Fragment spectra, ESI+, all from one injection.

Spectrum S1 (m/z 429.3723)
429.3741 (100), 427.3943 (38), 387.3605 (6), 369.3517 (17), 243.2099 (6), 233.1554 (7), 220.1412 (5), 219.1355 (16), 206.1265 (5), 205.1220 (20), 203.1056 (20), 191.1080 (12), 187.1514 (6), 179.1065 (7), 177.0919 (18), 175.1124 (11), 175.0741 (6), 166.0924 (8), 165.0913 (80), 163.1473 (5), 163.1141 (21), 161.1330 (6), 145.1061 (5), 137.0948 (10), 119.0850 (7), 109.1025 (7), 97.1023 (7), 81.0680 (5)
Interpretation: Best ion formula, uncertain: C29H49O2+. Likely class: Prenol lipids. Estimated probability 0.69. tR 9.0 min.
Annotated peaks: 119.0850 C9H11+; 161.1330 C12H17+; 163.1473 C12H19+; 165.0913 C10H13O2+; 175.0741 C11H11O2+; 175.1124 C12H15O+; 177.0919 C11H13O2+; 179.1065 C11H15O2+; 203.1056 C13H15O2+; 205.1220 C13H17O2+; 243.2099 C18H27+; 369.3517 C27H45+; 387.3605 C27H47O+; 429.3741 precursor
Structure candidates for C29H48O2 [M+H]+, most likely first: C=C(C)CCCC(C)CCCC(C)CCCC1(C)CCc2c(C)c(O)c(C)c(C)c2O1 (30%); C=C(C)C(CCC(C)CCCC(C)C)CCC1(C)CCc2c(C)c(O)c(C)c(C)c2O1 (3%); something else (67%)

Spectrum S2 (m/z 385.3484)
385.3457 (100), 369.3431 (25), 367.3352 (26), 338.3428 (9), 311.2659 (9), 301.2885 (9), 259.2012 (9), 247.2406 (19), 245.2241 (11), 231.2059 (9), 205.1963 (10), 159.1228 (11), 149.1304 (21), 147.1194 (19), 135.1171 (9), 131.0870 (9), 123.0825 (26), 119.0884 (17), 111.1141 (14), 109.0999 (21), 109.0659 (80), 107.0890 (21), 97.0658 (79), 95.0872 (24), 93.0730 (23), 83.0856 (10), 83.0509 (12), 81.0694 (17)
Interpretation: Ion formula C27H45O+; adduct and structure open. A better scan would help confirm this. tR 9.0 min.

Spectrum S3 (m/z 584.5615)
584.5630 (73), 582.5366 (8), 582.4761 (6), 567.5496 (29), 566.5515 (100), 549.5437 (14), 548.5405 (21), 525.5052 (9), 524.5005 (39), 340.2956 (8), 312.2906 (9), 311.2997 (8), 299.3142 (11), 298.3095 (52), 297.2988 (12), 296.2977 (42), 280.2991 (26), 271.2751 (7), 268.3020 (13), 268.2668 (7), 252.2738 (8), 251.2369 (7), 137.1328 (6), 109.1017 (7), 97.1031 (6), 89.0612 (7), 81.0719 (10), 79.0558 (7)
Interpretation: Probably Cer 36:0;O3, C36H73NO4, as [M+H]+. Estimated probability 0.87. tR 9.0 min.
Annotated peaks: 109.1017 C8H13+; 137.1328 C10H17+; 251.2369 C17H31O+; 280.2991 C19H38N+; 298.3095 C19H40NO+; 312.2906 C19H38NO2+; 524.5005 C33H66NO3+; 548.5405 C36H70NO2+; 566.5515 C36H72NO3+; 584.5630 precursor

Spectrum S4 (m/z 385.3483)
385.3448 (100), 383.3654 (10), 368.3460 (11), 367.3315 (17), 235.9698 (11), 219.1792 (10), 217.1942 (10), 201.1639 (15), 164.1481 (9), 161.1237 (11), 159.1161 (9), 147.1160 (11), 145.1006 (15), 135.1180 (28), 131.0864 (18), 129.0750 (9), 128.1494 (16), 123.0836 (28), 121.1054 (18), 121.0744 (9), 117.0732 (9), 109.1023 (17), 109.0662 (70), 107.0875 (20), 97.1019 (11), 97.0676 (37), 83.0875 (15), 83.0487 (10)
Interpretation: Ion formula C27H45O+; adduct and structure open. tR 9.0 min.

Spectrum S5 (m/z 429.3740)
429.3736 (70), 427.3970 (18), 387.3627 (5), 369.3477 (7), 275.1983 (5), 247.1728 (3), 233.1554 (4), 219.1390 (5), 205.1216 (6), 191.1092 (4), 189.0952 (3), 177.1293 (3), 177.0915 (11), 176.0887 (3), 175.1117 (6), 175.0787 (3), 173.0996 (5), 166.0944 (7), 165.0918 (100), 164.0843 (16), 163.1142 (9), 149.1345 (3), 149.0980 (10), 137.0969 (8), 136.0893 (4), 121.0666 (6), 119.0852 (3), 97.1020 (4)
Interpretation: Ion formula C29H49O2+; adduct and structure open. A better scan would help confirm this. Estimated probability 0.96. tR 9.1 min.
Annotated peaks: 97.1020 C7H13+; 137.0969 C9H13O+; 165.0918 C10H13O2+; 175.1117 C12H15O+; 177.0915 C11H13O2+; 205.1216 C13H17O2+; 219.1390 C14H19O2+; 387.3627 C27H47O+; 429.3736 precursor

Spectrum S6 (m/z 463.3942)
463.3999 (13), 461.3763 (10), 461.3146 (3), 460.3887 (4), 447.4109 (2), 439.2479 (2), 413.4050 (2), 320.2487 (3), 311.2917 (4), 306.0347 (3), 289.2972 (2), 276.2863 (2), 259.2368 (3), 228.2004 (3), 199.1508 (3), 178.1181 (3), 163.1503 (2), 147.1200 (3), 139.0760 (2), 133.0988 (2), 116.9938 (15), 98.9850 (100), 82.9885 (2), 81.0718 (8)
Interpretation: Best ion formula, uncertain: C26H56O4P+. Estimated probability 0.51. tR 9.1 min.
Annotated peaks: 98.9850 H4O4P+

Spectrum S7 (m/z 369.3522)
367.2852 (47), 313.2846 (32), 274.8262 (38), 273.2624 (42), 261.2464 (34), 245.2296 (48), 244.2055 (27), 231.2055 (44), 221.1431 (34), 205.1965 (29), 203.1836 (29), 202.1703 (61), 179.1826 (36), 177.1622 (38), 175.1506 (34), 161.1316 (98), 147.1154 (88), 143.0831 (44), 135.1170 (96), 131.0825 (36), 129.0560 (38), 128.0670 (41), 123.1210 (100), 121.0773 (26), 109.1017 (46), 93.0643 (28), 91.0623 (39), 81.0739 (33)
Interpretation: Small ions: 161.1316 C12H17+, 135.1170 C10H15+, 109.1017 C8H13+. tR 9.2 min.

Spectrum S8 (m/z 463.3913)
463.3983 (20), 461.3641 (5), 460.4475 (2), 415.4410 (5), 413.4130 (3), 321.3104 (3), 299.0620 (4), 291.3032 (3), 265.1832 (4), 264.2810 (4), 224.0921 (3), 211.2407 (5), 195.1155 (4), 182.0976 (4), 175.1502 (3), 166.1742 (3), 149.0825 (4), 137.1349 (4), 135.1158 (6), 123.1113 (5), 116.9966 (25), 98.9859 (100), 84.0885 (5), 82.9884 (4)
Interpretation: Best ion formula, uncertain: C26H56O4P+. A better scan would help confirm this. Much of the strong signal is not assigned to this ion. tR 9.2 min.

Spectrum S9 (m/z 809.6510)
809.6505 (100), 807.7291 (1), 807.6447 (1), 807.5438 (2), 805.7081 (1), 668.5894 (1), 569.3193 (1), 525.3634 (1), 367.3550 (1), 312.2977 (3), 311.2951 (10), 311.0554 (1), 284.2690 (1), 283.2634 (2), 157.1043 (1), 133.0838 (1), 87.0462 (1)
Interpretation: [M+Na]+ of C46H90O9; a weak lead is CCCCCCCCCCCCCCCCCC(=O)OCCOCCOCCOCCOCCOCCOC(=O)CCCCCCCCCCCCCCC or something close to it. Another ion of the same compound would help confirm this. Estimated probability 0.54. tR 9.3 min.
Annotated peaks: 283.2634 C18H35O2+; 311.2951 C20H39O2+; 367.3550 C24H47O2+; 809.6505 precursor

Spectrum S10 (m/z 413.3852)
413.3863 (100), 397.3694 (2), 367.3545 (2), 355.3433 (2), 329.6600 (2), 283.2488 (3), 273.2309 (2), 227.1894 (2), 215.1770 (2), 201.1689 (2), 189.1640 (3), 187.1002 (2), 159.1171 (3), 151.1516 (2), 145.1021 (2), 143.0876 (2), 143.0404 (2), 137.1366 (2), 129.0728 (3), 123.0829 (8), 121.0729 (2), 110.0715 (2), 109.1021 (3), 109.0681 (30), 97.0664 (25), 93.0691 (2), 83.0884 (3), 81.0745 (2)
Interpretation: Small ions: 159.1171 C12H15+, 145.1021 C11H13+, 109.1021 C8H13+, 93.0691 C7H9+. tR 9.4 min.

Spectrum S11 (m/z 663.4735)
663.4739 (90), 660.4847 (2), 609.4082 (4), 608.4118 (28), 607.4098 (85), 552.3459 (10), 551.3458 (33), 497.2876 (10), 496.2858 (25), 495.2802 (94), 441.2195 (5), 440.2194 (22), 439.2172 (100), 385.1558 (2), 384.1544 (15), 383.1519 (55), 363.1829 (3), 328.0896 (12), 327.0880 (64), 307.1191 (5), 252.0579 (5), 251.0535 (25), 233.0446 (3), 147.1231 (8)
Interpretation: Neutral losses: C4H8 to 607.4098. Small ions: 147.1231 C5H15N4O+. tR 9.4 min.

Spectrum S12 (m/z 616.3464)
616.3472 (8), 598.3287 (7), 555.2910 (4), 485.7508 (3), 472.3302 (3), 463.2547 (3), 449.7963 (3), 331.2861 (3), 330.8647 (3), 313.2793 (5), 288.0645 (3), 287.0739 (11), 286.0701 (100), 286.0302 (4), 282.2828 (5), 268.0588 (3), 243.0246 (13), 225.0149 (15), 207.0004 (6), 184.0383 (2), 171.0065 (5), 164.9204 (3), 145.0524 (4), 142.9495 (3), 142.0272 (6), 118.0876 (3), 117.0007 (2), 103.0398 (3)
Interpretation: Likely formula C27H54NO12P ([M+H]+, ion C27H55NO12P+). Likely class: Glycerophospholipids. Estimated probability 0.76. tR 10.1 min.
Annotated peaks: 142.0272 C2H9NO4P+; 225.0149 C6H10O7P+; 616.3472 precursor

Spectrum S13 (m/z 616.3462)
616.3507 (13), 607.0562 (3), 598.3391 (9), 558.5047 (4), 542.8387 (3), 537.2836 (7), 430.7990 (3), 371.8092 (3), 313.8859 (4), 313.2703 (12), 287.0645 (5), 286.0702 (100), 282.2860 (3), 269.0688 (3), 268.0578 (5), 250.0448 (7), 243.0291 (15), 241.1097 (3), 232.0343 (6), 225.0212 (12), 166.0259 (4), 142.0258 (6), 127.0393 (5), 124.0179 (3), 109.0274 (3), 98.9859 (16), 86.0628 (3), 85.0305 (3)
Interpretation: Likely formula C27H54NO12P ([M+H]+, ion C27H55NO12P+). Estimated probability 0.73. tR 10.1 min.
Annotated peaks: 127.0393 C6H7O3+; 142.0258 C2H9NO4P+; 166.0259 C4H9NO4P+; 243.0291 C13H7O5+; 268.0578 C8H15NO7P+; 537.2836 C25H46O10P+; 616.3507 precursor

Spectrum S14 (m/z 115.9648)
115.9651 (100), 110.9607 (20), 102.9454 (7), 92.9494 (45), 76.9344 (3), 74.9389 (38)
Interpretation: Likely inorganic or metal-containing ion. Estimated probability 0.80. tR 10.2 min.

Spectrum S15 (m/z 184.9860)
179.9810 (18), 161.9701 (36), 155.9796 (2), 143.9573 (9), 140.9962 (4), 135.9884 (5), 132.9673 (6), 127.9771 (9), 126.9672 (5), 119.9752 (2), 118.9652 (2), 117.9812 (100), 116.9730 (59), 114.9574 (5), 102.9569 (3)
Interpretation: Likely inorganic or metal-containing ion. Estimated probability 0.80. tR 10.2 min.

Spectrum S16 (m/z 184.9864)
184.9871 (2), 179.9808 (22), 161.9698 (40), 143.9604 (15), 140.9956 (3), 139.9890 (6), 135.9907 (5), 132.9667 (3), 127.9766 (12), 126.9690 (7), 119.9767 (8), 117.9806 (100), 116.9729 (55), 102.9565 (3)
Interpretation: Likely inorganic or metal-containing ion. Estimated probability 0.80. tR 10.3 min.

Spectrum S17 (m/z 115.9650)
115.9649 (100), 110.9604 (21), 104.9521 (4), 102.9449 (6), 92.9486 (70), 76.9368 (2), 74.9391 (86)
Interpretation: Likely inorganic or metal-containing ion. Estimated probability 0.80. tR 10.3 min.

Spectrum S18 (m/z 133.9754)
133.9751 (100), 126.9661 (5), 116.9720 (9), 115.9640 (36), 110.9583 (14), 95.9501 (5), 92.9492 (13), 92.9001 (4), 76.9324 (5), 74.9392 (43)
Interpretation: Likely inorganic or metal-containing ion. Estimated probability 0.80. tR 10.3 min.

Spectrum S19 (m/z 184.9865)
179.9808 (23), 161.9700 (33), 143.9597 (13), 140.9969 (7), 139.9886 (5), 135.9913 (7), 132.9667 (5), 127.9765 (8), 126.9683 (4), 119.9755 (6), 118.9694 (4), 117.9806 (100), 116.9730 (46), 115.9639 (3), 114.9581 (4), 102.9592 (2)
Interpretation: Likely inorganic or metal-containing ion. Estimated probability 0.80. tR 10.3 min.

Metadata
Source: Homo sapiens
Instrument: maXis
Study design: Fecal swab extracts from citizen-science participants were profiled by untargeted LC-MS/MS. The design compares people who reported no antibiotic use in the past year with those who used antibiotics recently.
Extract: 90% ethanol
Material: feces (swab extract)
Method: RP C18 LC-MS/MS positive, maXis qTOF
Title: AMG 500 antibiotics 09222016
Keywords: Fecal, American Gut, antibiotic
